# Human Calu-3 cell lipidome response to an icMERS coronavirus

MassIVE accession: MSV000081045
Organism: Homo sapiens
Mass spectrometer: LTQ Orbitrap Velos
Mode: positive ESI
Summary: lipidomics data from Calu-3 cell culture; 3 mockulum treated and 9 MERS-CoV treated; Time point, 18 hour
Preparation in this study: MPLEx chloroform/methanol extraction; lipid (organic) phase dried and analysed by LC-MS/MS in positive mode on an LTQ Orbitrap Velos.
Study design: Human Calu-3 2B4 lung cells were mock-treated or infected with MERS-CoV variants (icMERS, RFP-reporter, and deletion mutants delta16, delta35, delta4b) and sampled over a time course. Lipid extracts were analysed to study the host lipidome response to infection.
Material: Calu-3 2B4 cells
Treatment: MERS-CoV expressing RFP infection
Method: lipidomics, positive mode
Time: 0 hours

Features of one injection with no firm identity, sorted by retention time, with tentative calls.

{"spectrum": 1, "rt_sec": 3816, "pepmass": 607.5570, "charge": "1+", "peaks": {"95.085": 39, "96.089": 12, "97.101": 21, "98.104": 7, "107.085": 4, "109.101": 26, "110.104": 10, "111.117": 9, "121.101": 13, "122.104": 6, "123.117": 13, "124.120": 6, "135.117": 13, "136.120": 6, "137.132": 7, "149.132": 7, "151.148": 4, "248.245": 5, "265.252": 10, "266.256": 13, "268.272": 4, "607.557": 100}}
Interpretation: By mass alone: 151.148 C11H19+, 149.132 C11H17+, 137.132 C10H17+, 135.117 C10H15+, 123.117 C9H15+, 121.101 C9H13+, 111.117 C8H15+, 109.101 C8H13+, 107.085 C8H11+, 97.101 C7H13+, 95.085 C7H11+.

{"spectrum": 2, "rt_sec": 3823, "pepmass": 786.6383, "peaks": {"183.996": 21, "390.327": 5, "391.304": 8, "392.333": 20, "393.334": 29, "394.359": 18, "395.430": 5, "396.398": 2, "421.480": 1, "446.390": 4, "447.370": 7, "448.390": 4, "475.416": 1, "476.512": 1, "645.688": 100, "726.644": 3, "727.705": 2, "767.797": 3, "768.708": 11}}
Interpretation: Ion formula probably C45H89NO7P+. A better scan would help confirm this. Much of the strong signal is not assigned to this ion.

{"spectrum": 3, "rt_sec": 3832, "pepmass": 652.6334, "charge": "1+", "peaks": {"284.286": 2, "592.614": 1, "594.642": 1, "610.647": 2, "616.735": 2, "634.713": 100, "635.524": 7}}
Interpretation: Likely inorganic or metal-containing ion.

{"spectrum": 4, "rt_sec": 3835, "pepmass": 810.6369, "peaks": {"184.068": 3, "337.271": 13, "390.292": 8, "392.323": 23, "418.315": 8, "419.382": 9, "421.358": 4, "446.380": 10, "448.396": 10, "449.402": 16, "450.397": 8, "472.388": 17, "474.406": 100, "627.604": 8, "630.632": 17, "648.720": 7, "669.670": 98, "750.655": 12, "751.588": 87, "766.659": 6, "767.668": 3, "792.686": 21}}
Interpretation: Ion formula probably C47H89NO7P+.
Annotated peaks: m/z 474.406 C27H57NO3P+ | m/z 751.588 C44H82NO6P+•

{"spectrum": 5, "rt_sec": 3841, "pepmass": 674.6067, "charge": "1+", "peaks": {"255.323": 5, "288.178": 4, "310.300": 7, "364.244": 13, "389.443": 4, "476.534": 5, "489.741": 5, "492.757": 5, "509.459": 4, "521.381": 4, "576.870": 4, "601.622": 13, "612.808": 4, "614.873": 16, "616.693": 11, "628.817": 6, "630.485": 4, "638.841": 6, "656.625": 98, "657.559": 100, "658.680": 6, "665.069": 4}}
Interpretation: Likely inorganic or metal-containing ion.

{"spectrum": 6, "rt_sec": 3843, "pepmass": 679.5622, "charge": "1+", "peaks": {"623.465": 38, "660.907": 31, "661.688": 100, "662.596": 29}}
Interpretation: The ion is C43H76NaO4+. Another ion of the same compound would help confirm this.

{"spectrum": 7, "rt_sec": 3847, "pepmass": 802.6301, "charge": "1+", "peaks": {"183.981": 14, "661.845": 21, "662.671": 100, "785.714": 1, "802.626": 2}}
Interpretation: A weak lead: PE 40:1, C45H88NO8P, [M+H]+.

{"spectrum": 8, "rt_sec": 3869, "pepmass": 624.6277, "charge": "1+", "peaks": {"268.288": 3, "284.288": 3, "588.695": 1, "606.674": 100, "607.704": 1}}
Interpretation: The ion is C40H82NO3+. A better scan would help confirm this. Much of the strong signal is not assigned to this ion.

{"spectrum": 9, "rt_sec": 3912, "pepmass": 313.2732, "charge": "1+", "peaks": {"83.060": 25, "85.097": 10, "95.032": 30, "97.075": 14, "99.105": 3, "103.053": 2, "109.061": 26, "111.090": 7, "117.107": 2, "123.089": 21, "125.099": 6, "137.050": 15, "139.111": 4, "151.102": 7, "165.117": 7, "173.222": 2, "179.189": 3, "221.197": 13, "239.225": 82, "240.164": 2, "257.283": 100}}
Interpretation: Ion formula probably C19H37O3+. A better scan would help confirm this.

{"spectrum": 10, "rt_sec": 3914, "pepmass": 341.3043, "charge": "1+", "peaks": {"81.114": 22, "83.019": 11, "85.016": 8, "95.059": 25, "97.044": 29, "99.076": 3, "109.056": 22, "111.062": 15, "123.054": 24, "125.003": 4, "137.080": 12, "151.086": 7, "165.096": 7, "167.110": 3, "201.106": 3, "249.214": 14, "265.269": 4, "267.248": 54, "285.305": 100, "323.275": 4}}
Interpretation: Ion formula probably C21H41O3+. A better scan would help confirm this.

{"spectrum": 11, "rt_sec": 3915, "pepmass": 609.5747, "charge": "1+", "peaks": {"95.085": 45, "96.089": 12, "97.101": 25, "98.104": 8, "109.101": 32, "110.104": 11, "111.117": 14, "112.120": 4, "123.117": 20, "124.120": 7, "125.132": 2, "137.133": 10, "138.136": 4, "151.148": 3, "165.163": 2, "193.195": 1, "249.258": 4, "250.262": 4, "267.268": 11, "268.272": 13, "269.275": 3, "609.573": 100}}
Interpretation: By mass alone: 151.148 C11H19+, 137.133 C10H17+, 123.117 C9H15+, 111.117 C8H15+, 109.101 C8H13+, 97.101 C7H13+, 95.085 C7H11+.

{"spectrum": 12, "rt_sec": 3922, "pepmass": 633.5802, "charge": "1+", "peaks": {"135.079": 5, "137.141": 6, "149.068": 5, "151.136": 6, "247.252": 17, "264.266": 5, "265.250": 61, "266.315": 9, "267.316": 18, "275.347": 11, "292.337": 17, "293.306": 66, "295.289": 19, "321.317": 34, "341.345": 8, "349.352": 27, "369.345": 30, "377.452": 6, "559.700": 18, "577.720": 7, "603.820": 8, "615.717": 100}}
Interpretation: Ion formula probably C41H77O4+. A better scan would help confirm this.

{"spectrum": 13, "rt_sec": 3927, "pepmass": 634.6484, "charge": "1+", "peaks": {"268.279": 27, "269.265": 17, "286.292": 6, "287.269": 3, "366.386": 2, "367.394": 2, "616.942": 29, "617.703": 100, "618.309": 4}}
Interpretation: The ion is C42H84NO2+. A better scan would help confirm this. Much of the strong signal is not assigned to this ion.

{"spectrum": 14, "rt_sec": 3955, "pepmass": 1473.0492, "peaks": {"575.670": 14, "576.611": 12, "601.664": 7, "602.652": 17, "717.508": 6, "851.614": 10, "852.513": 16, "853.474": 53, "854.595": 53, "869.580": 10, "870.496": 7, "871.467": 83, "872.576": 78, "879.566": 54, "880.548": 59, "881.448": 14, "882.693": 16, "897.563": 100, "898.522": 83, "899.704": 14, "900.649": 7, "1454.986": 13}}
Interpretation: Ion formula probably C81H152NO17P2+. A better scan would help confirm this. Much of the strong signal is not assigned to this ion.

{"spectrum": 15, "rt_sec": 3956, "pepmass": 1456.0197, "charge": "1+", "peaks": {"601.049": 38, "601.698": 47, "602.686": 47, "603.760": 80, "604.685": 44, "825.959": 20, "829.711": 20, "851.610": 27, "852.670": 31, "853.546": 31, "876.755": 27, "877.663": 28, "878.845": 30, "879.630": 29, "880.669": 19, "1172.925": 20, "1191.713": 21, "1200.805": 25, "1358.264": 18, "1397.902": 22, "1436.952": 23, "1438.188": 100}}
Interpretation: Ion formula probably C81H149O17P2+. Another ion of the same compound would help confirm this. Much of the strong signal is not assigned to this ion.

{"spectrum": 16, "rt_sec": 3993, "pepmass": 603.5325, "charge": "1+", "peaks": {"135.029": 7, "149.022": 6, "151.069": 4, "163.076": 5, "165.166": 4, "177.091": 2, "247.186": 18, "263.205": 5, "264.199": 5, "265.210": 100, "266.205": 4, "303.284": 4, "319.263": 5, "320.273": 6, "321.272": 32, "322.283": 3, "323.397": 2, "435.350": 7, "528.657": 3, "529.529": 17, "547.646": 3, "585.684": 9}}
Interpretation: The ion is C39H71O4+. A better scan would help confirm this.

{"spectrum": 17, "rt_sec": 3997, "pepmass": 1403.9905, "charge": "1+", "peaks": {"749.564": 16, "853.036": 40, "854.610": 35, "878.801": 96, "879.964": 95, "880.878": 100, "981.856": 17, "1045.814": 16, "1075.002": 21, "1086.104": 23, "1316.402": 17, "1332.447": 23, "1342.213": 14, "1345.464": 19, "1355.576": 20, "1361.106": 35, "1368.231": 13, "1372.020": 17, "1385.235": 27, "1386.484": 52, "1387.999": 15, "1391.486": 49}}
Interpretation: Ion formula probably C75H146NaO17P2+. Much of the strong signal is not assigned to this ion.

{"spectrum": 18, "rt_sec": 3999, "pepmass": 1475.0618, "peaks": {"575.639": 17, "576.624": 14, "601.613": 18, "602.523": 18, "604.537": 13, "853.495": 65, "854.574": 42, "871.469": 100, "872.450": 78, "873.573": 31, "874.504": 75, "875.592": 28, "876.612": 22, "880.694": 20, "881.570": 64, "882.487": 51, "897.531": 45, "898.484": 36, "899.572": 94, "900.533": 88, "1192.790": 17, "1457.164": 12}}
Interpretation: Ion formula probably C81H152NO17P2+. The selected precursor is its M+2 isotope peak.

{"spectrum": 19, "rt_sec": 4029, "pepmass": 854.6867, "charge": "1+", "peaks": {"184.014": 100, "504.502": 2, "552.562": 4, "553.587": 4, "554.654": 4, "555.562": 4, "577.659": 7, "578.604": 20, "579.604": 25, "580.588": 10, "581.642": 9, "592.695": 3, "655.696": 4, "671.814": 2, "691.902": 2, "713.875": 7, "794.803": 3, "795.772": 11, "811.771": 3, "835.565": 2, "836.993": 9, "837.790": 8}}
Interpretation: A weak lead: PC O-40:1, C48H96NO7P, [M+Na]+. The selected precursor is its M+2 isotope peak.

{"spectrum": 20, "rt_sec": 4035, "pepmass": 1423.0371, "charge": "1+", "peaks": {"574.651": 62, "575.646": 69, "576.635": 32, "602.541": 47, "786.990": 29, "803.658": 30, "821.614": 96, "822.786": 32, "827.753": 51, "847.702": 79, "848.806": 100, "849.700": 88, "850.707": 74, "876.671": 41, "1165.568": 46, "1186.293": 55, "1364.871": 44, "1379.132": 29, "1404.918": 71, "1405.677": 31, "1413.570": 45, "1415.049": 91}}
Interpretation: Ion formula probably C77H150NO17P2+. Much of the strong signal is not assigned to this ion.

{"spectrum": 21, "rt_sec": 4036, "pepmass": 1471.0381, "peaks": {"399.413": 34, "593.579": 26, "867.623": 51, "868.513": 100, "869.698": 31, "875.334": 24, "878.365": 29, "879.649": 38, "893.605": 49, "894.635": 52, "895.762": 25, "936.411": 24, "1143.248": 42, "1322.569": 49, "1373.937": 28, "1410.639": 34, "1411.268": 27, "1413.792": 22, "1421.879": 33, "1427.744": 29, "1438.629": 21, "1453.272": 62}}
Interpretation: Ion formula probably C81H150NO17P2+. A better scan would help confirm this. Much of the strong signal is not assigned to this ion.

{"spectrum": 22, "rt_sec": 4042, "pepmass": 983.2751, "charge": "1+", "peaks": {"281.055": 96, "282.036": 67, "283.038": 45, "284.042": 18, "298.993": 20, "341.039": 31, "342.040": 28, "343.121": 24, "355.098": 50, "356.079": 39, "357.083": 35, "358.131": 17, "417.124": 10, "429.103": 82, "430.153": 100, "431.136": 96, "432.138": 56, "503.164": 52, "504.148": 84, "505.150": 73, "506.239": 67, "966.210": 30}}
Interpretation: Likely siloxane background ion. A better scan would help confirm this.
